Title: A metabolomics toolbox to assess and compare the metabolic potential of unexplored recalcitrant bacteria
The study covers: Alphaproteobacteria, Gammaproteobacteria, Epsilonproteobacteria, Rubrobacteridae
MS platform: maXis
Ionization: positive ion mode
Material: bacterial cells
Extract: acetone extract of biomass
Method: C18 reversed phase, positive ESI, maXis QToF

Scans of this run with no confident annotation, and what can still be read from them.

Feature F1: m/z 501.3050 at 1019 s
89.060 2 C4H9O2+
133.086 2 C6H13O3+
177.113 1 C8H17O4+
183.138 2 C11H19O2+
323.259 5 C20H35O3+
324.264 1
499.339 1
499.363 1
501.304 100 C26H45O9+ precursor
-> Best ion formula, uncertain: C26H45O9+. This scan alone may not settle the call. Estimated probability 0.85.
Chance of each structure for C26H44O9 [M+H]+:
- CCC(C=C(C)C1CC(OC)CC(O)C(C)(C)C2(O)OC(CC=CC(=O)O1)CC(OC)C2O)CO (0.29)
- CCC(C=C(C)C1CC=CCC(C)(C)C2(O)OC(CC(OC)C(O)C(=O)O1)CC(OC)C2O)CO (0.13)
- CCC(C)COCCOCCOCCOCCOCCOCCOCCOc1ccc(C=O)cc1 (0.07)
- CCCCCOCCOCCOCCOCCOCCOCCOCCOc1ccc(C=O)cc1 (0.03)
- none of these (0.48)

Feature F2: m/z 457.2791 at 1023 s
89.060 6 C4H9O2+
93.070 2 C7H9+
95.086 2 C7H11+
133.086 6 C6H13O3+
153.127 2 C10H17O+
279.233 2 C18H31O2+
323.258 4 C20H35O3+
457.278 100 C24H41O8+ precursor
-> Best ion formula, uncertain: C24H41O8+. Estimated probability 0.50.
Chance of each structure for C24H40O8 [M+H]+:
- COC(COC=O)COC1CCC(C(C)(C)C2CCC(OCC3COC(=O)O3)CC2)CC1 (0.16)
- CCC(C)COCCOCCOCCOCCOCCOCCOc1ccc(C=O)cc1 (0.05)
- none of these (0.79)

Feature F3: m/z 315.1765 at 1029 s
91.055 54 C7H7+
92.058 4
115.055 7 C9H7+
117.071 100 C9H9+
118.074 10
313.216 4
-> Best ion formula, uncertain: C23H23O+. This scan alone may not settle the call. Estimated probability 0.72.

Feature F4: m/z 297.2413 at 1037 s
71.086 4 C5H11+
81.071 5
83.086 5 C6H11+
95.086 7 C7H11+
109.101 4 C8H13+
155.144 5 C10H19O+
297.242 100 C18H33O3+ precursor
-> Best ion formula, uncertain: C18H33O3+. Estimated probability 0.62.

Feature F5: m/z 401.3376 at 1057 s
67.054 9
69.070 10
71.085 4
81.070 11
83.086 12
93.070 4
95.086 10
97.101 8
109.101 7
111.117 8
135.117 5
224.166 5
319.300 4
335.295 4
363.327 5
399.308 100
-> Low-mass fragments fit 111.117 C8H15+, 109.101 C8H13+, 97.101 C7H13+, 95.086 C7H11+, 83.086 C6H11+, 81.070 C6H9+, 69.070 C5H9+, 67.054 C5H7+. No formula scored well. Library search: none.

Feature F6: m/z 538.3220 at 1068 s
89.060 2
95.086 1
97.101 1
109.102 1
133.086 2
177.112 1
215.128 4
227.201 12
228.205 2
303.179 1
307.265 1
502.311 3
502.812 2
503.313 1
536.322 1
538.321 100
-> Low-mass fragments fit 133.086 C6H13O3+, 109.102 C8H13+, 97.101 C7H13+, 95.086 C7H11+, 89.060 C4H9O2+. Commonly read as 133.086 (polyethylene glycol unit), though other structures fit. No formula scored well. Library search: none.

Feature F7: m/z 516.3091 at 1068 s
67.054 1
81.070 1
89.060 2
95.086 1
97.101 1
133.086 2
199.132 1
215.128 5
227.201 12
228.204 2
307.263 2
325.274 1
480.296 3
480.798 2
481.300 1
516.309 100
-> Tentative formulas, best first: C26H47NO7P+ 0.53; C24H48NNaO7P+ 0.27. Top candidate: [M+H]+ of C26H46NO7P. Assuming C26H47NO7P+: fragments: 325.274 C20H37O3+, 307.263 C20H35O2+, 227.201 C14H27O2+, 215.128 C11H19O4+, 97.101 C7H13+, 95.086 C7H11+, 81.070 C6H9+, 67.054 C5H7+. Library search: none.

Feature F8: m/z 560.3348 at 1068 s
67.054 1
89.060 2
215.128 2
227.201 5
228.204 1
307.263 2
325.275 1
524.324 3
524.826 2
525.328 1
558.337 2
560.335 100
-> Low-mass fragments fit 89.060 C4H9O2+, 67.054 C5H7+. Commonly read as 89.060 (polyethylene glycol unit), though other structures fit. Tentative formulas, best first: C28H51NO8P+ 0.47. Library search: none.

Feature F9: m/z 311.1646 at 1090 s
97.102 23 C7H13+
135.044 44 C8H7O2+ methylenedioxybenzyl or methoxybenzoyl
161.096 100 C11H13O+ (*C(=O)c1ccc(C(C)(C)C)cc1)
311.165 62 C20H23O3+ precursor
-> [M+H]+ of C20H22O3, probably Avobenzone, COc1ccc(C(=O)CC(=O)c2ccc(C(C)(C)C)cc2)cc1. Class: Linear 1,3-diarylpropanoids. Estimated probability 0.88.
Chance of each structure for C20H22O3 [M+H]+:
- Avobenzone, COc1ccc(C(=O)CC(=O)c2ccc(C(C)(C)C)cc2)cc1 (0.88)
- none of these (0.12)

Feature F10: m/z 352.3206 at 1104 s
67.054 45 C5H7+
69.070 21 C5H9+
79.054 18 C6H7+
81.070 75 C6H9+
83.086 26 C6H11+
93.070 16 C7H9+
95.086 82 C7H11+
97.101 16 C7H13+
107.086 10 C8H11+
109.101 51 C8H13+
121.101 14 C9H13+
123.117 30 C9H15+
135.117 15 C10H15+
137.133 20 C10H17+
141.127 11 C9H17O+
153.128 13 C10H17O+
161.133 9 C12H17+
187.148 11 C14H19+
307.299 21 C21H39O+ loss of CH3NO
317.284 26 C22H37O+ loss of H2O + NH3
335.295 100 C22H39O2+ loss of NH3
336.299 26
-> Tentatively the lipid FA 22:3 (C22H38O2, [M+NH4]+). Estimated probability 0.54.

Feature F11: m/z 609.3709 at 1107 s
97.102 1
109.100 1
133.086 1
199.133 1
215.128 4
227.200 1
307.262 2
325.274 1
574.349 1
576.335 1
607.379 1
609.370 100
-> Low-mass fragments fit 109.100 C8H13+, 97.102 C7H13+. No formula scored well. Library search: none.

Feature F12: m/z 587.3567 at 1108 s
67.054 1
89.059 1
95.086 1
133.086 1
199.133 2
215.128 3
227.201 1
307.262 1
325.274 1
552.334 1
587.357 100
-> Low-mass fragments fit 95.086 C7H11+, 89.059 C4H9O2+, 67.054 C5H7+. Commonly read as 89.059 (polyethylene glycol unit), though other structures fit. Tentative formulas, best first: C34H51O8+ 0.31; C32H52NaO8+ 0.26. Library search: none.

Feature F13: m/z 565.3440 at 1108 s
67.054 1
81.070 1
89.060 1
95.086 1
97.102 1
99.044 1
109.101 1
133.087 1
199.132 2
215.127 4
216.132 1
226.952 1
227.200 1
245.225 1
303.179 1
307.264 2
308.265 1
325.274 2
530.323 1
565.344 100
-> Low-mass fragments fit 133.087 C6H13O3+, 109.101 C8H13+, 97.102 C7H13+, 95.086 C7H11+, 89.060 C4H9O2+, 81.070 C6H9+, 67.054 C5H7+. Commonly read as 133.087 (polyethylene glycol unit), 89.060 (polyethylene glycol unit), though other structures fit. No formula scored well. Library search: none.

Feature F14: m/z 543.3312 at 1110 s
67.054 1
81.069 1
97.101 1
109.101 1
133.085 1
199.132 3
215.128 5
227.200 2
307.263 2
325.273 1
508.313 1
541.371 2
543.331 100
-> Low-mass fragments fit 109.101 C8H13+, 97.101 C7H13+, 81.069 C6H9+, 67.054 C5H7+. No formula scored well. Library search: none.

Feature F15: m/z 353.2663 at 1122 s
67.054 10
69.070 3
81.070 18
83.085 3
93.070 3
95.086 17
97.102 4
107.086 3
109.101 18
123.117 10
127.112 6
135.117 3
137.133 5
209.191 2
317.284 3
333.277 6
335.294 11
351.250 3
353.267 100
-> Low-mass fragments fit 137.133 C10H17+, 135.117 C10H15+, 123.117 C9H15+, 109.101 C8H13+, 107.086 C8H11+, 97.102 C7H13+, 95.086 C7H11+, 93.070 C7H9+, 83.085 C6H11+, 81.070 C6H9+, 69.070 C5H9+, 67.054 C5H7+. Tentative formulas, best first: C19H38NaO4+ 0.12. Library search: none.

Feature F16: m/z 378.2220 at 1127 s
79.054 3 C6H7+
105.070 10 C8H9+
165.069 10 C13H9+
166.075 3
167.073 3
180.080 4 C13H10N+
181.088 4
182.096 43 C13H12N+
183.100 7
378.222 100 C28H28N+ precursor
-> [M+H]+ of C28H27N; best candidate, uncertain: 4-(1-phenylethyl)-N-[4-(1-phenylethyl)phenyl]aniline, CC(c1ccccc1)c1ccc(Nc2ccc(C(C)c3ccccc3)cc2)cc1. Estimated probability 0.66.
Chance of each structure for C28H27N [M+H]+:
- 4-(1-phenylethyl)-N-[4-(1-phenylethyl)phenyl]aniline, CC(c1ccccc1)c1ccc(Nc2ccc(C(C)c3ccccc3)cc2)cc1 (0.66)
- none of these (0.34)

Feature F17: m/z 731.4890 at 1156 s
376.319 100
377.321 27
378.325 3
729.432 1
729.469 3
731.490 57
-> Tentative formulas, best first: C39H72O10P+ 0.11. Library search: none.

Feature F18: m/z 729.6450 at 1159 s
376.319 100 C22H43NNaO2+
377.322 24
378.325 2
727.458 13
-> Best ion formula, uncertain: C44H86N2NaO4+. This ion alone may not settle the call. Estimated probability 0.77.

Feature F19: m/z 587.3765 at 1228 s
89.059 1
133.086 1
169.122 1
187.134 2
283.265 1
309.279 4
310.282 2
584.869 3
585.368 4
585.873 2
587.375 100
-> Low-mass fragments fit 133.086 C6H13O3+, 89.059 C4H9O2+. Commonly read as 133.086 (polyethylene glycol unit), though other structures fit. No formula scored well. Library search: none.

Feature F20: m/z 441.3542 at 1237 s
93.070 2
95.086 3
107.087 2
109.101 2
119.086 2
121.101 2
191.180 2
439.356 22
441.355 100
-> Low-mass fragments fit 121.101 C9H13+, 119.086 C9H11+, 109.101 C8H13+, 107.087 C8H11+, 95.086 C7H11+, 93.070 C7H9+. No formula scored well. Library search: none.

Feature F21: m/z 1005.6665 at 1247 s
749.428 1 C44H61O10+
833.558 1 C51H77O9+
887.567 1 C54H79O10+
1005.668 100 C60H93O12+ precursor
-> Best ion formula, uncertain: C60H93O12+. This scan alone may not settle the call. Estimated probability 0.85.
Chance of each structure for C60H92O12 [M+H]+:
- CCCCCCCCCCCCCCCC(=O)OCC(COC(=O)CCCCCCCCCCCCCCC)OC(=O)Cc1ccc(OC(=O)CCC(C)=CCc2c(O)c3c(c(C)c2OC)COC3=O)cc1 (0.27)
- none of these (0.73)

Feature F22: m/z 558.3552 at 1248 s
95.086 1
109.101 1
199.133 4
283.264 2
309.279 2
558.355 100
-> Tentative formulas, best first: C29H53NO7P+ 0.56. Top candidate: [M+H]+ of C29H52NO7P. Assuming C29H53NO7P+: assigned ions: 309.279 C20H37O2+, 283.264 C18H35O2+, 199.133 C11H19O3+, 109.101 C8H13+, 95.086 C7H11+. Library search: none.
